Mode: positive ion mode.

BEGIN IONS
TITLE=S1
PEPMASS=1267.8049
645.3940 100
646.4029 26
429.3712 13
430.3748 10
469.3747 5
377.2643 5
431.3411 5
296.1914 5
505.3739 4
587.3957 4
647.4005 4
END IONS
Best ion formula, uncertain: C70H116NaO18+. Much of the strong signal is not assigned to this ion. RT 7.5 min.

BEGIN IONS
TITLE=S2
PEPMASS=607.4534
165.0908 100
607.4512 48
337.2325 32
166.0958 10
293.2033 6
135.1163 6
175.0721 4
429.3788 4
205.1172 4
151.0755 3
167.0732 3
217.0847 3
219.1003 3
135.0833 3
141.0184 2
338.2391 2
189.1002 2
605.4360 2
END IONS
Best ion formula, uncertain: C34H64NaO7+. RT 7.6 min.
Peak formulas, by exact mass: 135.1163 C10H15+; 165.0908 C10H13O2+; 337.2325 C18H34NaO4+; 607.4512 C34H64NaO7+ precursor

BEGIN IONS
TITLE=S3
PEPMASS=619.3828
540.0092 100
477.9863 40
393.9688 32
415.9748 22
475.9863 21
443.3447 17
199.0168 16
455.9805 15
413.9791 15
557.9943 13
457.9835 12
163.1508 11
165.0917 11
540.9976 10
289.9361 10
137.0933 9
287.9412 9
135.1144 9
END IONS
Best ion formula, uncertain: C35H55O9+. A better scan would help confirm this. Much of the strong signal is not assigned to this ion. RT 7.6 min.

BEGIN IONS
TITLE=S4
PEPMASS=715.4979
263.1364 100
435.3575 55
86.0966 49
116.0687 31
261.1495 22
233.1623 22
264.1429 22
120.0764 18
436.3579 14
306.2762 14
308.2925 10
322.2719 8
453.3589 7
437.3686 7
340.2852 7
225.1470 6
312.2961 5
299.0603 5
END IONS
C40H67N4O7+; most likely C40H66N4O7 as [M+H]+. No structure assigned. Class: Polypeptides. A better scan would help confirm this. Estimated probability 0.91. RT 8.2 min.
Peak formulas, by exact mass: 86.0966 C5H12N+; 120.0764 C3H10N3O2+; 261.1495 C16H21O3+; 264.1429 C11H22NO6+; 306.2762 C15H36N3O3+; 340.2852 C20H38NO3+; 435.3575 C26H47N2O3+; 437.3686 C21H49N4O5+

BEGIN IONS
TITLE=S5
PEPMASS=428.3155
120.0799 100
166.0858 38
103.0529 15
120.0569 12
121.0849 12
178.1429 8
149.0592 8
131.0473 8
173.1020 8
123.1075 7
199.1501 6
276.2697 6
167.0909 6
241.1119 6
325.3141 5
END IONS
Tentatively the lipid FA 18:2 amide of phenylalanine (C27H41NO3, [M+H]+). Estimated probability 0.51. RT 8.2 min.
Peak formulas, by exact mass: 120.0569 C8H8O+•; 120.0799 C8H10N+; 149.0592 C9H9O2+; 166.0858 C9H12NO2+; 178.1429 C8H20NO3+; 276.2697 C19H34N+

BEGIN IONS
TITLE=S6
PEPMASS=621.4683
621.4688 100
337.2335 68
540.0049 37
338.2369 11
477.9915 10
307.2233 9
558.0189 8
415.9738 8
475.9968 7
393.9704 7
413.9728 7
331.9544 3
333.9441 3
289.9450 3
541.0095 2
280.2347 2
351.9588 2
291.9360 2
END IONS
Best ion formula, uncertain: C35H66NaO7+. A better scan would help confirm this. RT 8.4 min.

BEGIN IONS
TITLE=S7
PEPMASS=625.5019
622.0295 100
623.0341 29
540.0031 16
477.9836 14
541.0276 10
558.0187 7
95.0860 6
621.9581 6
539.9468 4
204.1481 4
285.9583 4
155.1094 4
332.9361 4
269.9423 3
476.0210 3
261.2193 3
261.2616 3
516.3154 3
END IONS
Best ion formula, uncertain: C37H69O7+. This ion alone may not settle the call. Much of the strong signal is not assigned to this ion. RT 8.7 min.

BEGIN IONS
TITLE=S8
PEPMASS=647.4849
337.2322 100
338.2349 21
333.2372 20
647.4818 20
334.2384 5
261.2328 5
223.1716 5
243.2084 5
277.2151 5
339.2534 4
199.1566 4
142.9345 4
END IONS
Best ion formula, uncertain: C37H68NaO7+. This ion alone may not settle the call. RT 8.8 min.

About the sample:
Organism or sample type: Mus musculus
Instrument: maXis
Preparation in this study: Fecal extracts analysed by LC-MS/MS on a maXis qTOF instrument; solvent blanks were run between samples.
Time: 48 hours
Method: maXis qTOF, LC-MS/MS
Treatment: antibiotics (ampicillin, vancomycin, neomycin, metronidazole) and bile acid gavage
Material: feces
Study: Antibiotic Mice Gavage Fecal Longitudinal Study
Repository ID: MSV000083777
